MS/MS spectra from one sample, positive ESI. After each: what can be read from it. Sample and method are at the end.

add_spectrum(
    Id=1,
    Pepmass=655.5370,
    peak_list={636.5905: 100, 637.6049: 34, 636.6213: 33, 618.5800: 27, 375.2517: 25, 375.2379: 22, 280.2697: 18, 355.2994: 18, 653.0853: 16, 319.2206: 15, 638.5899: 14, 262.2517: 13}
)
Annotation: Reads as inorganic or metal-containing ion. RT 7.5 min.

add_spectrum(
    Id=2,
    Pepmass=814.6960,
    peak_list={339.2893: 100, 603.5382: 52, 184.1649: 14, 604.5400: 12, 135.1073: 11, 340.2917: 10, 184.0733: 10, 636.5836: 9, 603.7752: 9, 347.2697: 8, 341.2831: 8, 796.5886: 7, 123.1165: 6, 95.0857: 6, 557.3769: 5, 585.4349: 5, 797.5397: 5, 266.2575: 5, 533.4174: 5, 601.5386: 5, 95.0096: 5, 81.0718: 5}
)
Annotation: No confident match or formula. RT 7.8 min.

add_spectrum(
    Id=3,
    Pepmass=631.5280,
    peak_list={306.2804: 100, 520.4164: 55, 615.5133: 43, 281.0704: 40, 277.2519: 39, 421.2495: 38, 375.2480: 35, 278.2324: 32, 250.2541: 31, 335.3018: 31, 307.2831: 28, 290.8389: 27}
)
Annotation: Ion formula probably C40H71O5+. This scan alone may not settle the call. RT 7.8 min.

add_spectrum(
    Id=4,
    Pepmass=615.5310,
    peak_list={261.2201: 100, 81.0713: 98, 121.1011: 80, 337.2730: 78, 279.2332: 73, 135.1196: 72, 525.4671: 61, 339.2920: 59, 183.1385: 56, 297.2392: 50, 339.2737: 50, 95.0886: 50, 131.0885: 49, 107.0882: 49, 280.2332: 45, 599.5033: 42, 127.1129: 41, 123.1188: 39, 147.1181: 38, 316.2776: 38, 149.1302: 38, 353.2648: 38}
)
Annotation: Unknown. RT 7.6 min.

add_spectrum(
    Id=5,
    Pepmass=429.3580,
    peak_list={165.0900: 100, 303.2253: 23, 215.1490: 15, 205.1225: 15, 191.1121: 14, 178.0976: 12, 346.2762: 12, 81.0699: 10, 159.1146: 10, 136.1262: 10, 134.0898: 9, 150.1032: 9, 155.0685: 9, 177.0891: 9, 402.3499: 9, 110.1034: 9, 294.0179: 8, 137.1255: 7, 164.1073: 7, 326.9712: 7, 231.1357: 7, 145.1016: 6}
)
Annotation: Not annotated. RT 7.7 min.

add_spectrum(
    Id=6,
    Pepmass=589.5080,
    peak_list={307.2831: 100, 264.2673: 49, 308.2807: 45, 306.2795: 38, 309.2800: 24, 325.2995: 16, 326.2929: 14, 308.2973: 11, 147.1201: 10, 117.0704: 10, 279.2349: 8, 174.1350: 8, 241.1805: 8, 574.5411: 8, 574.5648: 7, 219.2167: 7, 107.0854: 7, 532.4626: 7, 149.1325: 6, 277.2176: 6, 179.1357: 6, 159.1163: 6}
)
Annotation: No annotation. RT 7.6 min.

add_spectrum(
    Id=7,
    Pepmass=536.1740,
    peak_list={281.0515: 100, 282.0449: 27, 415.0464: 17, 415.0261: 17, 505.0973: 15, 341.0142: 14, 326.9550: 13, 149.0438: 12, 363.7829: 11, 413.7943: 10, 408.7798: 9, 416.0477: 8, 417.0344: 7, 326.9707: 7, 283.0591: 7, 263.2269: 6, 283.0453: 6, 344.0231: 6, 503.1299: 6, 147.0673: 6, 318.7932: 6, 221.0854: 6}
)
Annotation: Reads as siloxane background ion. This scan alone may not settle the call. RT 7.7 min.

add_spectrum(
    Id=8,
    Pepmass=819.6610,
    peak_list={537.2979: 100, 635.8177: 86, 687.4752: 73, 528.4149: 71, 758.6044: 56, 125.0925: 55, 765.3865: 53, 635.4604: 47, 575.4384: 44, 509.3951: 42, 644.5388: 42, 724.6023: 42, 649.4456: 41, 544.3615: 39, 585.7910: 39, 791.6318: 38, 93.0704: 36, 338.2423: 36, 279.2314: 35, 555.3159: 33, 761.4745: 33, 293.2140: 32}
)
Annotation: Neutral losses: C2H4 to 791.6318. RT 7.8 min.

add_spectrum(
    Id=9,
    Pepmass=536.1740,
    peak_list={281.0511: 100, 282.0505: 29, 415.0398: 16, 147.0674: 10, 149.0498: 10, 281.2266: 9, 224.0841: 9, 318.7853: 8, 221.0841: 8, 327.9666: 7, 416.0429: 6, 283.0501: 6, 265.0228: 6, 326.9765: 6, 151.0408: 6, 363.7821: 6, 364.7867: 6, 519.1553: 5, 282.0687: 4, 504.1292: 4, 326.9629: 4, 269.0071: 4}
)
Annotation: Reads as siloxane background ion. RT 7.7 min.

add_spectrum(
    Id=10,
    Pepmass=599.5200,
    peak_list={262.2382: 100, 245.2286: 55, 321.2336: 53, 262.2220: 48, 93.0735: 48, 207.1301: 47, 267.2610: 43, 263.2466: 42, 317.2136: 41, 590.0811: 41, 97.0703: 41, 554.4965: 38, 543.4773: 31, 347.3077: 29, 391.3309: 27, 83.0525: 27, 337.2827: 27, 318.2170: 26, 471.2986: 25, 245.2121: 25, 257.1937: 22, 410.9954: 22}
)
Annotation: Neutral losses: CH3NO to 554.4965. RT 7.8 min.

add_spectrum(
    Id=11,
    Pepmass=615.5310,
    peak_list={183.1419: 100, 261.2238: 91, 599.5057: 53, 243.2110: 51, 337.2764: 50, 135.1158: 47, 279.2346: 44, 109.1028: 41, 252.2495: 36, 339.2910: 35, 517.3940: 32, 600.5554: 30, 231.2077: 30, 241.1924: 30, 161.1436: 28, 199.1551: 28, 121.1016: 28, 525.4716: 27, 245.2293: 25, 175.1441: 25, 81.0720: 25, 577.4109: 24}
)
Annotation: Not annotated. RT 7.6 min.

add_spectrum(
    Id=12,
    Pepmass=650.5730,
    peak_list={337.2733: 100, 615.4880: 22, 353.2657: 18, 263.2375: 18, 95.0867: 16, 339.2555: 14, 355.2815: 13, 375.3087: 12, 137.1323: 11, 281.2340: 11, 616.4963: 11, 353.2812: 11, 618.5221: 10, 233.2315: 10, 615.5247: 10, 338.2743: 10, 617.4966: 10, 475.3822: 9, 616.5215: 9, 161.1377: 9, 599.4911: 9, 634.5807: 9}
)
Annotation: Ion formula probably C40H76NO5+. RT 7.5 min.
Peak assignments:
  m/z 95.0867 C7H11+
  m/z 137.1323 C10H17+
  m/z 263.2375 C18H31O+
  m/z 337.2733 C21H37O3+
  m/z 339.2555 C23H33NO+•

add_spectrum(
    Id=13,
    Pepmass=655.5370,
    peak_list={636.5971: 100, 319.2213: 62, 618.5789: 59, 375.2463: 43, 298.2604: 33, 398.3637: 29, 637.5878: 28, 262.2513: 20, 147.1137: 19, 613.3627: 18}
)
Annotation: Reads as inorganic or metal-containing ion. This scan alone may not settle the call. RT 7.6 min.

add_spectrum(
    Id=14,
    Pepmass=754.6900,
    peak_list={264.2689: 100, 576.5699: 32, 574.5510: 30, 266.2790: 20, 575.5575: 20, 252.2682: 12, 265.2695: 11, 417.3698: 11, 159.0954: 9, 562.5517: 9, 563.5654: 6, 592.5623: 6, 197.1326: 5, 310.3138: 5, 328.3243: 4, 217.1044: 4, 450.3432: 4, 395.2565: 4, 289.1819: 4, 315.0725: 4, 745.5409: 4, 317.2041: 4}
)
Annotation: Ion formula probably C50H92NOS+. RT 7.5 min.
Peak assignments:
  m/z 197.1326 C15H17+
  m/z 217.1044 C14H17S+
  m/z 252.2682 C17H34N+
  m/z 264.2689 C18H34N+

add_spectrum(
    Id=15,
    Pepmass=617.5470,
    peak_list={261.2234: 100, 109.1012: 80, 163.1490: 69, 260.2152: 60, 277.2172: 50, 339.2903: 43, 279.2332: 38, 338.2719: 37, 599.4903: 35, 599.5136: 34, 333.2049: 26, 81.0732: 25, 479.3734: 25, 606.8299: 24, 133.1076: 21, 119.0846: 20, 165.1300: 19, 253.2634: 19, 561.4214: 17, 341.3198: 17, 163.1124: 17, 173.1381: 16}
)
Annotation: No annotation. RT 7.7 min.

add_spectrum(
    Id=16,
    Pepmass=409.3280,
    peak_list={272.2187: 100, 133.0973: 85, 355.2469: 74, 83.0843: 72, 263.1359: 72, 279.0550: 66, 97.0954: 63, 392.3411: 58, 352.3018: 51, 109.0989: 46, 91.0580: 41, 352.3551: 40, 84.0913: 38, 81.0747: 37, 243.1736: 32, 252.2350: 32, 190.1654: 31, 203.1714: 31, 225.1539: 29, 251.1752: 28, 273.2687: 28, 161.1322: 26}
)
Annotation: No annotation. RT 7.6 min.

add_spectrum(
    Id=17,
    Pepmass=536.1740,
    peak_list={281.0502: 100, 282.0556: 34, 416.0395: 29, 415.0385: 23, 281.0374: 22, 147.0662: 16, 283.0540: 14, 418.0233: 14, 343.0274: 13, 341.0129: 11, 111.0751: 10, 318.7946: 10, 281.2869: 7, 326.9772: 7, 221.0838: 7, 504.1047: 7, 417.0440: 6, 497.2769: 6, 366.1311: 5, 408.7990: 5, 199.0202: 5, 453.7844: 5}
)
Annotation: Reads as siloxane background ion. This scan alone may not settle the call. RT 7.7 min.

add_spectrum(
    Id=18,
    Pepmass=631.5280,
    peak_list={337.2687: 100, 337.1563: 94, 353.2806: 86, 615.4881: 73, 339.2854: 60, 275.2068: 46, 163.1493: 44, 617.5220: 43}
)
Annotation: Ion formula probably C40H71O5+. This scan alone may not settle the call. RT 7.8 min.

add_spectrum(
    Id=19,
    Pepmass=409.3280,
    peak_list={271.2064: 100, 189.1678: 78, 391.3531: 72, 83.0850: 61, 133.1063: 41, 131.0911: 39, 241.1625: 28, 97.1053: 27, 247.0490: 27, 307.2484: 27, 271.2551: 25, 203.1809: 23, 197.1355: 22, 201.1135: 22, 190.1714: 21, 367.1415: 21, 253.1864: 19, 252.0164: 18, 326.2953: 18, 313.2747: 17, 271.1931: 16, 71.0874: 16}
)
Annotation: Unknown. RT 7.6 min.

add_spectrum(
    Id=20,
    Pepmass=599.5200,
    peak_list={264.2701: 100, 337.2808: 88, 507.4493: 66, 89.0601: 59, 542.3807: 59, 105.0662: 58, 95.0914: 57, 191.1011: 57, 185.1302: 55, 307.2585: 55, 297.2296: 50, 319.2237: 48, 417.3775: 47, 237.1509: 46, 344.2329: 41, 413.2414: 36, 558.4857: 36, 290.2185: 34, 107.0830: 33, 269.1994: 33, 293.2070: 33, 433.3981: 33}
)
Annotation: No annotation. RT 7.8 min.

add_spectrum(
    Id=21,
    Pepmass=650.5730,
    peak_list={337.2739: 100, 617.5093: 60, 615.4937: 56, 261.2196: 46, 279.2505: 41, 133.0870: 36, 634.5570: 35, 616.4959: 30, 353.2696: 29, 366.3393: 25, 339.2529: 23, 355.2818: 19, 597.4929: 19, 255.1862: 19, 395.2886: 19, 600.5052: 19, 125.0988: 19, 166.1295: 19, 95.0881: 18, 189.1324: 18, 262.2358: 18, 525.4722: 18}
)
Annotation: Ion formula probably C40H76NO5+. RT 7.5 min.

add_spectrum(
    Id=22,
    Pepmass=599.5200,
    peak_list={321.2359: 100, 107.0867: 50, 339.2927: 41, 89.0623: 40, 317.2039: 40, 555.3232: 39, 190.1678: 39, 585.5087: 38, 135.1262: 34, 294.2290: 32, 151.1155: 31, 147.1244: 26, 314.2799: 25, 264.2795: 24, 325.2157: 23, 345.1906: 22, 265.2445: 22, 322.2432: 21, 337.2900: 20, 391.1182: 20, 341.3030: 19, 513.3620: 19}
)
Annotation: Not annotated. RT 7.8 min.

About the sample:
Mass spectrometer: Xevo TQ MS
Run type: blank
Title: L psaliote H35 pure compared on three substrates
Tags: Hyperparasite fungi
Accession: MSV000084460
